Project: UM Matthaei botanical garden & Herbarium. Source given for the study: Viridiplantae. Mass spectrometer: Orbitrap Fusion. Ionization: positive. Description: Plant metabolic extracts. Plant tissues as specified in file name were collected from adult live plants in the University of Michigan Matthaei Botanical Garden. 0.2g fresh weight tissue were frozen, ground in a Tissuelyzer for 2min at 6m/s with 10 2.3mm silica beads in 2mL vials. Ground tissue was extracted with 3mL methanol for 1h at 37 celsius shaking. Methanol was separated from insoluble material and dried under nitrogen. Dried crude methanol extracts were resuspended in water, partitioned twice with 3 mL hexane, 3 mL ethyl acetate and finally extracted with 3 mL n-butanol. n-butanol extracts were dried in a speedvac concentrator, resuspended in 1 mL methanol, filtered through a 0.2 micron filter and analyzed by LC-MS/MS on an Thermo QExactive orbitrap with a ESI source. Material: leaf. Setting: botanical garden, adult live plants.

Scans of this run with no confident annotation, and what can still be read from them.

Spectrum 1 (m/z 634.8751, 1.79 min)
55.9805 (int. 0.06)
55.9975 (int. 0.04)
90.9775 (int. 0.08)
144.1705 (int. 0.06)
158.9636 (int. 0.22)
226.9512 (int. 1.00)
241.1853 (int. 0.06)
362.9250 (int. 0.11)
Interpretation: Reads as inorganic or metal-containing ion.

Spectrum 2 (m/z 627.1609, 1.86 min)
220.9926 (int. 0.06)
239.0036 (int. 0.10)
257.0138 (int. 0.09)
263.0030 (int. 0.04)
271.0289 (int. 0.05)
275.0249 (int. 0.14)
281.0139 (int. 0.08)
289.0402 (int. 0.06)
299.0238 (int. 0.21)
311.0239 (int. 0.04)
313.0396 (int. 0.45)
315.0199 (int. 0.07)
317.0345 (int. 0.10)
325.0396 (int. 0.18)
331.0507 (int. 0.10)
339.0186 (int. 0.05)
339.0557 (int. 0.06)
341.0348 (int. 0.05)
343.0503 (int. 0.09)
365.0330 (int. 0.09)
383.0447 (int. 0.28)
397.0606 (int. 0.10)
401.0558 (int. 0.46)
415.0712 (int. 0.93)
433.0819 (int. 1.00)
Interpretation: Formula candidates: C25H31N4O13S+ (score 0.18, explains 100%).

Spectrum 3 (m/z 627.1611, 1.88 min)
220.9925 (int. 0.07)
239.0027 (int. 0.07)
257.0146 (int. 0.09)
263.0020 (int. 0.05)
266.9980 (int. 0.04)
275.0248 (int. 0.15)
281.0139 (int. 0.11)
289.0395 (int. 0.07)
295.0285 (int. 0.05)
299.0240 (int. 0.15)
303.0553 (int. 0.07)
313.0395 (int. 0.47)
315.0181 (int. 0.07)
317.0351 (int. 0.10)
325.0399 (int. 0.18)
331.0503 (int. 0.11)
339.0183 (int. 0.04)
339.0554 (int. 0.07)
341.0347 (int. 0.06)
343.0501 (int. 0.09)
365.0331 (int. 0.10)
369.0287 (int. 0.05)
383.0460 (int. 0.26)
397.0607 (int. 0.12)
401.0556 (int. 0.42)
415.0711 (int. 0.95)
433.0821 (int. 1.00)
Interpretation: Formula candidates: C25H31N4O13S+ (score 0.12, explains 100%).

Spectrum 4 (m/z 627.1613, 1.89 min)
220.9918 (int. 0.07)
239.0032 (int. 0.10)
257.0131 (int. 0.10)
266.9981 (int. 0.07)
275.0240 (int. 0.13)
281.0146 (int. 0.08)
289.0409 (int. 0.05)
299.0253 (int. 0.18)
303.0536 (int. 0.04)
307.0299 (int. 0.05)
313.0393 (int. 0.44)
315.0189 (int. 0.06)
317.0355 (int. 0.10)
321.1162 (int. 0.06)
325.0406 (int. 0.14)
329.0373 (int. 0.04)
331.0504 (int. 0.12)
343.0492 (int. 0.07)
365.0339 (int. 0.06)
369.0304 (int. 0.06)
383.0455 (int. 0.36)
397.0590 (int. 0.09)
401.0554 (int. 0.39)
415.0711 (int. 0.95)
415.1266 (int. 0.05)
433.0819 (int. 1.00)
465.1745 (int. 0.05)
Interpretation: Formula candidates: C25H31N4O13S+ (score 0.09, explains 100%).

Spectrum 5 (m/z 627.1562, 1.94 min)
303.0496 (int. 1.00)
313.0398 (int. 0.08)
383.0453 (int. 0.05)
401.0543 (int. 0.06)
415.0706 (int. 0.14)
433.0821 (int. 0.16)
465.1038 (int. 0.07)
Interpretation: Composition C27H31O17+; not identified further. A better scan would help confirm this.

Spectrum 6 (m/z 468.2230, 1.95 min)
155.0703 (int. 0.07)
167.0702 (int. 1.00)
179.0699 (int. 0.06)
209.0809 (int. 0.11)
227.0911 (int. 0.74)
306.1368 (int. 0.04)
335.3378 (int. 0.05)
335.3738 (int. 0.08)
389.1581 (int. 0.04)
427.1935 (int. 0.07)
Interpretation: Ion formula probably C23H34NO9+. This spectrum alone may not be enough to confirm it.
Peak formulas, by exact mass: 155.0703 C8H11O3+; 167.0702 C9H11O3+; 209.0809 C11H13O4+

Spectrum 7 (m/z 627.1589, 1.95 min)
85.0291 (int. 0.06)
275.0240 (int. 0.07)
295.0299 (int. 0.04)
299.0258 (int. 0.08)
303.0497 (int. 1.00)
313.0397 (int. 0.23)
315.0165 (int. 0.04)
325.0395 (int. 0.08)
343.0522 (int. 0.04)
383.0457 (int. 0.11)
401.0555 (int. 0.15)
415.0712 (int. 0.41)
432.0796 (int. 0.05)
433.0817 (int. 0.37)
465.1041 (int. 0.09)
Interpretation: Ion formula probably C27H31O17+. A better scan would help confirm this.

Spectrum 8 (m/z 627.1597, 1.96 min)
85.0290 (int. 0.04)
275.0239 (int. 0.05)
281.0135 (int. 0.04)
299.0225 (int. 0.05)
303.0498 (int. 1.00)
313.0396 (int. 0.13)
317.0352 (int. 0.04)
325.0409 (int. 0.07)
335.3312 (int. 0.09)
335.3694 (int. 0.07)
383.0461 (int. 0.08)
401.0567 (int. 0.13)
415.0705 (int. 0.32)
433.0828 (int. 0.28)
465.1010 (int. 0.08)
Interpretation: Formula candidates: C25H31N4O13S+ (score 0.25, explains 87%).

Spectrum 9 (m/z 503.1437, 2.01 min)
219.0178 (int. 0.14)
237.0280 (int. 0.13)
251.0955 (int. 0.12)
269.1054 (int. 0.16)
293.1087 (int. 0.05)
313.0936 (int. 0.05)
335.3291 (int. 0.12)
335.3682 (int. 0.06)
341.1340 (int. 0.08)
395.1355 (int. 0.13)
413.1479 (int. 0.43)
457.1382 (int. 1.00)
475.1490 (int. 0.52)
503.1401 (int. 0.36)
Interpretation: Ion formula probably C25H24N2NaO8+. Another ion of the same compound would help confirm this.
Peak formulas, by exact mass: 237.0280 C11H6N2NaO3+; 251.0955 C16H13NO2+•; 269.1054 C17H14N2Na+; 293.1087 C21H13N2+; 313.0936 C14H17O8+; 413.1479 C23H22N2NaO4+ (loss of C2H2O4); 457.1382 C24H22N2NaO6+ (loss of CH2O2); 475.1490 C24H24N2NaO7+ (loss of CO); 503.1401 C25H24N2NaO8+ precursor

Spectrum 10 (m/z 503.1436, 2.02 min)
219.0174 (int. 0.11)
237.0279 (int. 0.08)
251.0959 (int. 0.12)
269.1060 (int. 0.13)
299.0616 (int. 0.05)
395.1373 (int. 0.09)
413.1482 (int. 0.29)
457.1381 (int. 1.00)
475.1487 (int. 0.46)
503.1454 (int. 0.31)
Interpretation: Ion formula probably C25H24N2NaO8+. Another ion of the same compound would help confirm this.
Peak formulas, by exact mass: 237.0279 C11H6N2NaO3+; 251.0959 C16H13NO2+•; 269.1060 C17H14N2Na+; 395.1373 C23H20N2NaO3+; 413.1482 C23H22N2NaO4+ (loss of C2H2O4); 457.1381 C24H22N2NaO6+ (loss of CH2O2); 475.1487 C24H24N2NaO7+ (loss of CO); 503.1454 C25H24N2NaO8+ precursor

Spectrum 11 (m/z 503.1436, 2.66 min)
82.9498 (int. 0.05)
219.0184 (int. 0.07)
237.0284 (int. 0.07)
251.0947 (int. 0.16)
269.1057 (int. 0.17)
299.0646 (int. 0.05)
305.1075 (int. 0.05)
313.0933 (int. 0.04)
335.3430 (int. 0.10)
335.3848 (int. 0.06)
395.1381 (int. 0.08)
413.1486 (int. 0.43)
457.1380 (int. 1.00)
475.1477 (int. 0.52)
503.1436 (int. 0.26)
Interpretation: Formula candidates: C20H28N2O11P+ (score 0.25, explains 79%).

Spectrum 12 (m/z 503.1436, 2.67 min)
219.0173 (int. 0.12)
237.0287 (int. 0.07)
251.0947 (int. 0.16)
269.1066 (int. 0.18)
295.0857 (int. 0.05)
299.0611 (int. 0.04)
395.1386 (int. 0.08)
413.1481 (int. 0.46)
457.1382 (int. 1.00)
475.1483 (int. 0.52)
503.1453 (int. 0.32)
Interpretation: Formula candidates: C20H28N2O11P+ (score 0.25, explains 97%).

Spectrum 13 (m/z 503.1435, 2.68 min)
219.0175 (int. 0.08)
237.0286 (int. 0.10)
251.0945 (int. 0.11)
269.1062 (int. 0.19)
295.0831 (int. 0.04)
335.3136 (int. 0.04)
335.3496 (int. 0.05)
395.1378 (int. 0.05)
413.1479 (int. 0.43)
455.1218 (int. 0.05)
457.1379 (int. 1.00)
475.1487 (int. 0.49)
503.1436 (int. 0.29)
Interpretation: Formula candidates: C20H28N2O11P+ (score 0.29, explains 88%).

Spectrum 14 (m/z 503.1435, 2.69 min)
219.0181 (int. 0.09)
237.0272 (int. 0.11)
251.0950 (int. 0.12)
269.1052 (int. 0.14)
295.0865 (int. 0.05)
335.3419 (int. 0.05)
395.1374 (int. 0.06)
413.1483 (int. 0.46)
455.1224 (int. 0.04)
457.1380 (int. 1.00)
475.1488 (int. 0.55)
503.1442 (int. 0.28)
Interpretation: Losses from the precursor: CO to 475.1488. Formula candidates: C20H28N2O11P+ (score 0.11, explains 86%).

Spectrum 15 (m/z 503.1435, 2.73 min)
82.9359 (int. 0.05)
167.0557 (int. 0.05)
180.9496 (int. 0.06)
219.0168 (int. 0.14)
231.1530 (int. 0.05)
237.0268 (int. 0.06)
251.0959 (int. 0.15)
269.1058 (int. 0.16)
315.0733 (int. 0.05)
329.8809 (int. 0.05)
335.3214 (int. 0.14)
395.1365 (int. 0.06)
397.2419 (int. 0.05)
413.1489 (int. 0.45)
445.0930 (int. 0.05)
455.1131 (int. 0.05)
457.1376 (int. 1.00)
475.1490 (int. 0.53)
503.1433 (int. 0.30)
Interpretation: Losses from the precursor: CO to 475.1490. Formula candidates: C20H28N2O11P+ (score 0.26, explains 80%); C22H28KN2O9+ (score 0.14, explains 80%); C25H24N2NaO8+ (score 0.10, explains 76%).
